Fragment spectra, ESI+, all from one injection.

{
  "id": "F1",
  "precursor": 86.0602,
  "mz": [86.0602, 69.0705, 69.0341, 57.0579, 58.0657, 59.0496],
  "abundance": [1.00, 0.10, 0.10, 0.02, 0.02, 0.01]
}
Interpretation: Losses from the precursor: NH3 to 69.0341. Main product ions: 69.0341 C4H5O+, 59.0496 C3H7O+, 58.0657 C3H8N+. Likely formula C4H7NO ([M+H]+, ion C4H8NO+). Confidence 0.94. The spectrum may be mixed. Retention 150 s. Collision energy 30.
Structure candidates, most likely first: 2-Pyrrolidinone, OC1=NCCC1 as [M+H]+ 0.12; gamma-Aminobutyric acid, NCCCC(=O)O as [M+H-H2O]+ 0.04; something else 0.84

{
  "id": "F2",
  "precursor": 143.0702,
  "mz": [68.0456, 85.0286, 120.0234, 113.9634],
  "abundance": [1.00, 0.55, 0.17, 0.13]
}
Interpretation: Tentative composition C7H11O3+. Retention 150 s. Collision energy 30.

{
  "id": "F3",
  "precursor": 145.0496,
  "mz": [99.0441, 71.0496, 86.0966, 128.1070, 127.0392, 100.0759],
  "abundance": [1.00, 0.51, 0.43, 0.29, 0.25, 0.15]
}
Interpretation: Losses from the precursor: CH2O2 to 99.0441, C2H2O3 to 71.0496. Small ions: 127.0392 C6H7O3+, 99.0441 C5H7O2+, 71.0496 C4H7O+. The spectrum may be mixed. Retention 151 s. Collision energy 30.

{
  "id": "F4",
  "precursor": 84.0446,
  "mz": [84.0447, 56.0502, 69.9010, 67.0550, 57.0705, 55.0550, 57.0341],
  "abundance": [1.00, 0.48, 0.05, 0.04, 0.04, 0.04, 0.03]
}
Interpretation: Losses from the precursor: CO to 56.0502. Tentative composition C4H6NO+. Confidence 0.56. The spectrum may be mixed. Retention 151 s. Collision energy 30.

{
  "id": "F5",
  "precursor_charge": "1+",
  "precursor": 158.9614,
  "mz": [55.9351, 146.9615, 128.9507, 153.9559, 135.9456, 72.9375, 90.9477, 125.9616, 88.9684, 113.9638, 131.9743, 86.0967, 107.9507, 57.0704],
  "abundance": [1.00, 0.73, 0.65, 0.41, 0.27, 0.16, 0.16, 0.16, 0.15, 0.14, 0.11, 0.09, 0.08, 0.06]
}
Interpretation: Likely inorganic or metal-containing ion. Confidence 0.80. Retention 153 s. Collision energy 30.

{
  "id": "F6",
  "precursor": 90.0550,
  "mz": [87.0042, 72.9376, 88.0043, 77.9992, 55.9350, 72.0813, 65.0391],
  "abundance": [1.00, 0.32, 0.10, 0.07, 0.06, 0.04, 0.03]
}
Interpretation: Ion formula C3H8NO2+; adduct and structure open. Much of the strong signal is not assigned to this ion. Retention 154 s. Collision energy 30.

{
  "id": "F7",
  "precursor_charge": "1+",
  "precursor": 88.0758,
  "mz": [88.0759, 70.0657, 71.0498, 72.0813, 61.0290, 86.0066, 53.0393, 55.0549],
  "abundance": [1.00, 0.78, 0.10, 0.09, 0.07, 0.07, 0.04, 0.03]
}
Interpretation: Losses from the precursor: NH3 to 71.0498, H2O to 70.0657. Likely formula C4H9NO ([M+H]+, ion C4H10NO+). Confidence 0.89. Retention 155 s. Collision energy 30.

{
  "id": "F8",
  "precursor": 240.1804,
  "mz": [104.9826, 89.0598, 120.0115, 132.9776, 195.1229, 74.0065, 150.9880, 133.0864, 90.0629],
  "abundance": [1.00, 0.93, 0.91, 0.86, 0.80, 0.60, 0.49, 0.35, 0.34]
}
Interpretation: Losses from the precursor: C2H7N to 195.1229. Ion formula C10H26NO5+; adduct and structure open. This scan alone may not settle the call. Retention 157 s. Collision energy 30.

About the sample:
Acquired on: Thermo Scientific Q Exactive Plus
MassIVE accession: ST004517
